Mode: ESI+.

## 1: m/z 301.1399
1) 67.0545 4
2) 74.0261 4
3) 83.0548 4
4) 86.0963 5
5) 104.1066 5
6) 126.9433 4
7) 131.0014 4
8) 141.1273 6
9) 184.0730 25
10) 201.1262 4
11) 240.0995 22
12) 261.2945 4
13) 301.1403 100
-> By mass alone: 141.1273 C9H17O+, 104.1066 C5H14NO+, 86.0963 C5H12N+, 67.0545 C5H7+. No formula scored well. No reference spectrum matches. Observed at 6.8 min.

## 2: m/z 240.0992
1) 55.0546 3
2) 69.0702 5 (C5H9+)
3) 83.0856 5 (C6H11+)
4) 86.0964 61 (C5H12N+)
5) 89.0596 6 (C4H9O2+)
6) 99.0440 18 (C5H7O2+)
7) 124.9997 66 (C2H6O4P+)
8) 181.0258 46 (C5H10O5P+ (C3H9N lost))
9) 240.0992 100 (precursor)
-> [M]+ of C8H19NO5P; a weak lead is C[N+](C)(C)CCOP(=O)(O)OCCC=O or something close to it. Likely class: Organic phosphoric acids and derivatives. Observed at 6.8 min.
Candidates, with the chance of each: Glycero-3-phosphocholine, C[N+](C)(C)CCOP(=O)([O-])OCC(O)CO as [M+H-H2O]+, p=30% | C[N+](C)(C)CCOP(=O)(O)OCCC=O as [M]+, p=21% | C[N+](C)(C)CCOP(=O)([O-])OCC1CO1 as [M+H]+, p=6% | 2-oxopropyl 2-(trimethylazaniumyl)ethyl phosphate, CC(=O)COP(=O)([O-])OCC[N+](C)(C)C as [M]+, p=6% | other, p=37%

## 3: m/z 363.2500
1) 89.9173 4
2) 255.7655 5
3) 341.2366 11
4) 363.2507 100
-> Ion formula probably C20H36NaO4+. Observed at 6.8 min.

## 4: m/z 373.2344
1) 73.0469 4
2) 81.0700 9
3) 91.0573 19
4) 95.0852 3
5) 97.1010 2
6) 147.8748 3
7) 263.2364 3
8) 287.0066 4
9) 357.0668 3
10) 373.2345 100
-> Ion formula probably C21H34NaO4+. This scan alone may not settle the call. Observed at 6.8 min.

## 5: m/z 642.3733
1) 71.0494 10 (C4H7O+)
2) 81.0337 6 (C5H5O+)
3) 86.0964 89 (C5H12N+)
4) 146.9815 76 (C2H5NaO4P+)
5) 162.9572 6
6) 184.0732 28
7) 301.0444 6 (C10H15NaO7P+)
8) 437.3245 11
9) 459.3076 100
10) 460.3110 9
11) 583.3008 31 (C28H49NaO9P+ (C3H9N lost))
12) 583.5009 7
13) 589.2789 7
-> Ion formula probably C31H58NNaO9P+. Observed at 6.8 min.

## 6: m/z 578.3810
1) 71.0493 6 (C4H7O+)
2) 86.0965 14 (C5H12N+)
3) 95.0855 3
4) 99.0439 4 (C5H7O2+)
5) 124.9995 5 (C2H6O4P+)
6) 184.0731 100 (C5H15NO4P+)
7) 215.9565 5
8) 271.9817 6
9) 437.3255 12 (C26H45O5+)
-> Ion C29H57NO8P+, likely [M+H]+ of C29H56NO8P; structure open. Likely class: Glycerophospholipids. Observed at 6.8 min.

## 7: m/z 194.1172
1) 58.0655 19 (C3H8N+)
2) 71.9520 3
3) 81.0699 3 (C6H9+)
4) 95.0852 1
5) 107.0490 3 (C7H7O+ (C4H9NO lost))
6) 111.9681 4
7) 112.9664 3
8) 112.9781 3
9) 135.0439 62 (C8H7O2+ (C3H9N lost))
10) 136.0474 1
11) 148.9771 1
12) 194.1173 100 (precursor)
-> Tentatively (4-carboxyphenyl)methyl-trimethylazanium, C[N+](C)(C)Cc1ccc(C(=O)O)cc1 (C11H16NO2, [M]+). Observed at 6.8 min.
Candidates for C11H16NO2 [M]+, with the chance of each: (4-carboxyphenyl)methyl-trimethylazanium, C[N+](C)(C)Cc1ccc(C(=O)O)cc1, p=56% | (3-carboxyphenyl)methyl-trimethylazanium, C[N+](C)(C)Cc1cccc(C(=O)O)c1, p=6% | other, p=38%

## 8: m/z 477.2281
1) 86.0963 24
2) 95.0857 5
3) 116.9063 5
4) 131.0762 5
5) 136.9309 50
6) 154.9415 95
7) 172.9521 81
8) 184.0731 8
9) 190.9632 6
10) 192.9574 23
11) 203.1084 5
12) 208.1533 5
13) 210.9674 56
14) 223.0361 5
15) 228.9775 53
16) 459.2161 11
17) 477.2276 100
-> By mass alone: 95.0857 C7H11+, 86.0963 C5H12N+. No formula scored well. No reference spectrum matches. Observed at 6.8 min.

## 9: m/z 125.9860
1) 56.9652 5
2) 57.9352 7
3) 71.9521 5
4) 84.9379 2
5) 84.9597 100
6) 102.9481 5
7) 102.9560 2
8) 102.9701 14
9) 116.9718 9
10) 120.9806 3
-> Reads as inorganic or metal-containing ion. Observed at 6.8 min.

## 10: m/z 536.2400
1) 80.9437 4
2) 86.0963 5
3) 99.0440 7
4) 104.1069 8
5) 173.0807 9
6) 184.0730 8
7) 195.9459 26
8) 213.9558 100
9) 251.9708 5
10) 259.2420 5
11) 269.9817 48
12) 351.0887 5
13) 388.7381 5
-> By mass alone: 104.1069 C5H14NO+, 99.0440 C5H7O2+. No formula scored well. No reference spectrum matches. Observed at 6.8 min.

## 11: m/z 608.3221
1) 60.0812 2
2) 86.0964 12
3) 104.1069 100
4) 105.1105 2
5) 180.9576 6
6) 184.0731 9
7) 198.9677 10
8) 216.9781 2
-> By mass alone: 104.1069 C5H14NO+, 86.0964 C5H12N+. No formula scored well. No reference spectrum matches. Observed at 6.8 min.

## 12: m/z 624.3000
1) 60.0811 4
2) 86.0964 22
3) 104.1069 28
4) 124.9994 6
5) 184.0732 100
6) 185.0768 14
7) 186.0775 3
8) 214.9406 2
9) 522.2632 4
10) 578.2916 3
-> By mass alone: 104.1069 C5H14NO+, 86.0964 C5H12N+. No formula scored well. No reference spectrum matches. Observed at 6.9 min.

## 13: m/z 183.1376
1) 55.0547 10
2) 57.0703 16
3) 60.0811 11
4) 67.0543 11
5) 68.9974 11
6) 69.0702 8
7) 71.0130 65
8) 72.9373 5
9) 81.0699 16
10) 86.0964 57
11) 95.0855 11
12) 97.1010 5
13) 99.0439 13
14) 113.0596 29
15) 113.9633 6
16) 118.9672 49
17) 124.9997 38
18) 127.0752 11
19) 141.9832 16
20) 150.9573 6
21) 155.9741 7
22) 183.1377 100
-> Neutral losses: C4H8 to 127.0752. By mass alone: 127.0752 C7H11O2+, 113.0596 C6H9O2+, 99.0439 C5H7O2+, 97.1010 C7H13+, 95.0855 C7H11+, 81.0699 C6H9+, 71.0130 C3H3O2+, 69.0702 C5H9+, 67.0543 C5H7+, 60.0811 C3H10N+, 57.0703 C4H9+, 55.0547 C4H7+. No formula scored well. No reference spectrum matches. Observed at 6.9 min.

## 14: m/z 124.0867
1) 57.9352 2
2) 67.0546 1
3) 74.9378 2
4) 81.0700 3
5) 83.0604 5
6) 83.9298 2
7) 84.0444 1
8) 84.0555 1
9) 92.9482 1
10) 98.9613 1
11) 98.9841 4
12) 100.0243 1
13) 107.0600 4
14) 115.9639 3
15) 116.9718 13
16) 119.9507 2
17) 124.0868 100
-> The ion is C6H10N3+. Observed at 6.9 min.

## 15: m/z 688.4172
1) 86.0963 17 (C5H12N+)
2) 87.0440 5 (C4H7O2+)
3) 89.0597 83
4) 104.1069 3
5) 124.9999 5 (C2H6O4P+)
6) 133.0857 39
7) 177.1121 14
8) 184.0731 100 (C5H15NO4P+)
-> Ion C35H63NO10P+, likely [M+H]+ of C35H62NO10P; structure open. Observed at 6.9 min.

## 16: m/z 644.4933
1) 86.0963 4
2) 87.0440 6 (C4H7O2+)
3) 89.0596 100 (C4H9O2+)
4) 131.0701 3
5) 133.0857 60 (C6H13O3+)
6) 177.1120 15 (C8H17O4+)
7) 184.0728 6
8) 221.1383 3
9) 459.2803 6 (C20H43O11+)
-> Ion C32H70NO11+, likely [M+NH4]+ of C32H66O11; structure open. Likely class: Organooxygen compounds. Observed at 6.9 min.
Candidates for C32H66O11 [M+NH4]+, with the chance of each: CCCCCCCCCCCCOCCOCCOCCOCCOCCOCCOCCOCCOCCOCCO, p=37% | CC(C)CC(C)CC(CC(C)C)OCCOCCOCCOCCOCCOCCOCCOCCOCCOCCO, p=6% | CCCCCCCCCCC(C)OCCOCCOCCOCCOCCOCCOCCOCCOCCOCCO (in silico), p=4% | other, p=53%

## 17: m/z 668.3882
1) 57.0703 5 (C4H9+)
2) 71.0732 3
3) 86.0963 100 (C5H12N+)
4) 109.0650 9 (C7H9O+)
5) 125.1373 4
6) 146.9815 68 (C2H5NaO4P+)
7) 184.0734 67
8) 185.0776 5
9) 249.0308 4
10) 344.3618 4
11) 485.3230 82
12) 486.3249 8
13) 609.3182 36 (C30H51NaO9P+ (C3H9N lost))
14) 668.3922 6 (precursor)
-> Ion formula probably C33H60NNaO9P+. Observed at 6.9 min.

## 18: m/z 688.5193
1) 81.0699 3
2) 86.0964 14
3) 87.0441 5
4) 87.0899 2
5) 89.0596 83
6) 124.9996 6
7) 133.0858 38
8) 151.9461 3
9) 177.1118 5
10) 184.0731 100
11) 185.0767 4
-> By mass alone: 133.0858 C6H13O3+, 89.0596 C4H9O2+, 86.0964 C5H12N+. No formula scored well. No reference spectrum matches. Observed at 6.9 min.

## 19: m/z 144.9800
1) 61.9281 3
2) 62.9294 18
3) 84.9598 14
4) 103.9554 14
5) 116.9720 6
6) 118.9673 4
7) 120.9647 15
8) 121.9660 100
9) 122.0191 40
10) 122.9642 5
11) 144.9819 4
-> Reads as inorganic or metal-containing ion. Observed at 7.0 min.

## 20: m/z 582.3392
1) 57.0339 9 (C3H5O+)
2) 57.0703 33 (C4H9+)
3) 67.0545 5 (C5H7+)
4) 69.0701 6 (C5H9+)
5) 71.0857 29 (C5H11+)
6) 73.0285 4 (C3H5O2+)
7) 81.0700 15 (C6H9+)
8) 83.0856 12 (C6H11+)
9) 85.1011 18 (C6H13+)
10) 95.0854 24 (C7H11+)
11) 97.1009 11 (C7H13+)
12) 101.0232 30 (C4H5O3+)
13) 109.1011 13 (C8H13+)
14) 111.1167 5 (C8H15+)
15) 123.1165 7 (C9H15+)
16) 142.0262 58 (C2H9NO4P+)
17) 155.0104 10 (C3H8O5P+)
18) 175.0599 35 (C7H11O5+)
19) 310.3108 7 (C20H40NO+)
20) 341.3047 55 (C21H41O3+)
21) 441.3205 100 (C25H45O6+)
22) 442.3237 12
-> A weak lead: PE 22:1;O2, C27H52NO10P, [M+H]+. Observed at 7.0 min.

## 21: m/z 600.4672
1) 87.0440 6 (C4H7O2+)
2) 89.0596 100 (C4H9O2+)
3) 133.0857 63 (C6H13O3+)
4) 177.1118 16 (C8H17O4+)
5) 221.1386 3
6) 415.2534 10 (C18H39O10+)
-> Likely Polidocanol, CCCCCCCCCCCCOCCOCCOCCOCCOCCOCCOCCOCCOCCO or a close isomer (C30H62O10, [M+NH4]+). Likely class: Organooxygen compounds. Observed at 7.0 min.
Candidates for C30H62O10 [M+NH4]+, with the chance of each: Polidocanol, CCCCCCCCCCCCOCCOCCOCCOCCOCCOCCOCCOCCOCCO, p=86% | other, p=14%

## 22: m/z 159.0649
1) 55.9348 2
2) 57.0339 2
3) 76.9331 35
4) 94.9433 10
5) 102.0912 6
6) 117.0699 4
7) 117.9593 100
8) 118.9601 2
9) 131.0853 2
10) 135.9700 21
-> Reads as inorganic or metal-containing ion. Observed at 7.0 min.

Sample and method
Species: Mus musculus
Instrument: Q Exactive
Preparation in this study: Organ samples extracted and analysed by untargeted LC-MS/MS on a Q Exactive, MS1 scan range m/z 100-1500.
Sex: female
Material: heart
Study: ABX 3D Mouse Plates 22-28
MassIVE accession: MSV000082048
